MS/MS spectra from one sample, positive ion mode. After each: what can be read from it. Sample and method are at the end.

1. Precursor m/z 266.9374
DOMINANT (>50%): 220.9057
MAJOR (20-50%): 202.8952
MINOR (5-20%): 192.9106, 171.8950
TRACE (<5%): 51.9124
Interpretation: Reads as inorganic or metal-containing ion. RT 4.8 min.

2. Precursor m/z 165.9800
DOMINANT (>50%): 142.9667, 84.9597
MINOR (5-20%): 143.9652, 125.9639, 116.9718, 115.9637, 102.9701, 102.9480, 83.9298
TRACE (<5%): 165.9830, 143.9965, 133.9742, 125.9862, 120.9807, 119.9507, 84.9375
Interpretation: Reads as inorganic or metal-containing ion. RT 4.8 min.

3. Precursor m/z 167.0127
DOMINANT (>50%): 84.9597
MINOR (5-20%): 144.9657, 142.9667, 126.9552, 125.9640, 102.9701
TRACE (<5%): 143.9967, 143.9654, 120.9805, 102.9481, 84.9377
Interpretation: Reads as inorganic or metal-containing ion. RT 4.8 min.

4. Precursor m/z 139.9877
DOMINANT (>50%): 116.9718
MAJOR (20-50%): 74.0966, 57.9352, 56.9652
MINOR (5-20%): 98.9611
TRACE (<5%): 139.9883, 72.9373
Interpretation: Reads as inorganic or metal-containing ion. RT 4.8 min.

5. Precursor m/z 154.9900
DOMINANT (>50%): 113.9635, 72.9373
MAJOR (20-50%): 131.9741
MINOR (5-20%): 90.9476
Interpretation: Reads as inorganic or metal-containing ion. RT 4.8 min.

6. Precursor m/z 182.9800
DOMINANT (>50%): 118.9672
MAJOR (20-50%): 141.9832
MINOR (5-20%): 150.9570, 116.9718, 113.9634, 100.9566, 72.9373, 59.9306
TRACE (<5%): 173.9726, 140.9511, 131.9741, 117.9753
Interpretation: Reads as inorganic or metal-containing ion. RT 4.9 min.

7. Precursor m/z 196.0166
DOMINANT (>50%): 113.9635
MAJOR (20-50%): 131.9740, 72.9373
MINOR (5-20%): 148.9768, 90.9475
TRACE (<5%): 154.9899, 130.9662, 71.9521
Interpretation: Reads as inorganic or metal-containing ion. RT 5.0 min.

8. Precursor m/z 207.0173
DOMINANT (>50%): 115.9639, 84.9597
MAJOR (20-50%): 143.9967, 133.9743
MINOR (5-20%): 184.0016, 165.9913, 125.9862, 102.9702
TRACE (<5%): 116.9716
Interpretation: Reads as inorganic or metal-containing ion. RT 5.1 min.

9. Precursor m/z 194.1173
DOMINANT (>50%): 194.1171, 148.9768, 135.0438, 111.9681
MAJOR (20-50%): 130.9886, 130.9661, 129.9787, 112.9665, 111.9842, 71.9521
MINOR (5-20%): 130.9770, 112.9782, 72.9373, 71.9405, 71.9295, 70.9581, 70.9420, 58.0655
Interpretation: Composition C11H16NO2+; not identified further. Much of the strong signal is not assigned to this ion. RT 5.1 min.

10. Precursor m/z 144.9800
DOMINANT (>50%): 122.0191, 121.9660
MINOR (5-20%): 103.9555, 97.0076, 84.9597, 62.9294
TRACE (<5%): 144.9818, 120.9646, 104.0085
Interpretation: Reads as inorganic or metal-containing ion. RT 5.2 min.

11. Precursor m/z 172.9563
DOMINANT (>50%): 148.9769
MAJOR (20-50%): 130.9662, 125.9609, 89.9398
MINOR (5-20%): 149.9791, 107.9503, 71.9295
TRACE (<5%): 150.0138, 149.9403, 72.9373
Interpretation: Reads as inorganic or metal-containing ion. RT 5.2 min.

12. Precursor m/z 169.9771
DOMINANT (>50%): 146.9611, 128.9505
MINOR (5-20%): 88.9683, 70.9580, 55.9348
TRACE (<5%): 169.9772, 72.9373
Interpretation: Reads as inorganic or metal-containing ion. RT 5.2 min.

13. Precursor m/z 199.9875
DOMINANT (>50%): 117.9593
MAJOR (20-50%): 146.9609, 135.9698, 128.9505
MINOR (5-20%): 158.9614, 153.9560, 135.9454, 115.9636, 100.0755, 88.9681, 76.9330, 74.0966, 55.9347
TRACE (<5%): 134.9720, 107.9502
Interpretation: Reads as inorganic or metal-containing ion. RT 5.3 min.

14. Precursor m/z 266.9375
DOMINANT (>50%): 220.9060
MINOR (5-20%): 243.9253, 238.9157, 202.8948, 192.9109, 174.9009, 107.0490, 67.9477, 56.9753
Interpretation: Reads as inorganic or metal-containing ion. RT 5.3 min.

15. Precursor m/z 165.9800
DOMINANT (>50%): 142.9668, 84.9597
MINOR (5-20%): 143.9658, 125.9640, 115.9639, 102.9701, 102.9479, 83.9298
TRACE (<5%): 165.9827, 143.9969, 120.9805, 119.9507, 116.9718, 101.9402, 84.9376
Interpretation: Reads as inorganic or metal-containing ion. RT 5.3 min.

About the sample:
Species named by the depositors: Mus musculus
Instrument: Q Exactive
Run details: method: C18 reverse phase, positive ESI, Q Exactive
Title: ABX 3D Mouse Plates 17-21
Accession: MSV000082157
